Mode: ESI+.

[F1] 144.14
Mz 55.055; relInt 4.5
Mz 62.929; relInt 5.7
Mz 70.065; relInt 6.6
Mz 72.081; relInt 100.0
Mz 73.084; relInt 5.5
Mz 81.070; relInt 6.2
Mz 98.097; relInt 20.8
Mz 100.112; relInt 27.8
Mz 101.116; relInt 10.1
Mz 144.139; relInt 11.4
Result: Low-mass fragments fit 100.112 C6H14N+, 98.097 C6H12N+, 72.081 C4H10N+, 70.065 C4H8N+. RT = 13.4 min

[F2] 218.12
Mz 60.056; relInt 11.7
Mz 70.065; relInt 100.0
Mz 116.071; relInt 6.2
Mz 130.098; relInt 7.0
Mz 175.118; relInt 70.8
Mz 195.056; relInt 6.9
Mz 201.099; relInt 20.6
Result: Low-mass fragments fit 116.071 C5H10NO2+, 70.065 C4H8N+. Possible markers: 70.065 (proline immonium). RT = 13.5 min

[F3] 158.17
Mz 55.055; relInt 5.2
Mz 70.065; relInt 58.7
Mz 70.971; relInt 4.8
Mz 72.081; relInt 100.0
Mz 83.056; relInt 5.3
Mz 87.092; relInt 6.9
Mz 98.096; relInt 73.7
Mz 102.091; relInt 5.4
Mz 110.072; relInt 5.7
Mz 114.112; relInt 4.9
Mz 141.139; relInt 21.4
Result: No confident match or formula. RT = 13.5 min

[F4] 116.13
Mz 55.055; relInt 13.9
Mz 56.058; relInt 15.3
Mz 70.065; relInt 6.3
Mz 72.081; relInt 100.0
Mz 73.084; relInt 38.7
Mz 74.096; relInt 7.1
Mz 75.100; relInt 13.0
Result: Low-mass fragments fit 74.096 C4H12N+, 72.081 C4H10N+. RT = 13.5 min

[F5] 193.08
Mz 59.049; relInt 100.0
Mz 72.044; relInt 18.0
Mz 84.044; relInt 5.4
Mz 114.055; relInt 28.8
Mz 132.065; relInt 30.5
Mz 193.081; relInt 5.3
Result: Low-mass fragments fit 84.044 C4H6NO+, 72.044 C3H6NO+. RT = 13.6 min

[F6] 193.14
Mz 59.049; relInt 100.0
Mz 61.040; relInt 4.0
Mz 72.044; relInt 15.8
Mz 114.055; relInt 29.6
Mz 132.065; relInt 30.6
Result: No confident match or formula. RT = 13.6 min

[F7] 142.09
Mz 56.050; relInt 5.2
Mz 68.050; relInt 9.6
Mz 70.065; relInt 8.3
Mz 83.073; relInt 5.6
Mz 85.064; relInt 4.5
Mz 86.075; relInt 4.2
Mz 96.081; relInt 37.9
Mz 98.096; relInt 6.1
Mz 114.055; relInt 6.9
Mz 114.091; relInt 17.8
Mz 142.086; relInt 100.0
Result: No confident match or formula. RT = 13.6 min

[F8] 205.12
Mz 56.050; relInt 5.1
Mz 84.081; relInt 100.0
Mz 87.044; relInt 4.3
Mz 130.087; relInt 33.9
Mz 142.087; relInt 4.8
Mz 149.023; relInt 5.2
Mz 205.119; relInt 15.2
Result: Low-mass fragments fit 130.087 C6H12NO2+, 84.081 C5H10N+, 56.050 C3H6N+. Possible markers: 84.081 (lysine or pipecolate immonium). RT = 13.6 min

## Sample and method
Species: Homo sapiens
Instrument: Q Exactive
Smoking: ExSmoker
Method: pHILIC, Q Exactive, positive mode MS/MS
Material: urine
Extract: chloroform/methanol/water (1:3:1)
Clinical group: resistant hypertension patients
Data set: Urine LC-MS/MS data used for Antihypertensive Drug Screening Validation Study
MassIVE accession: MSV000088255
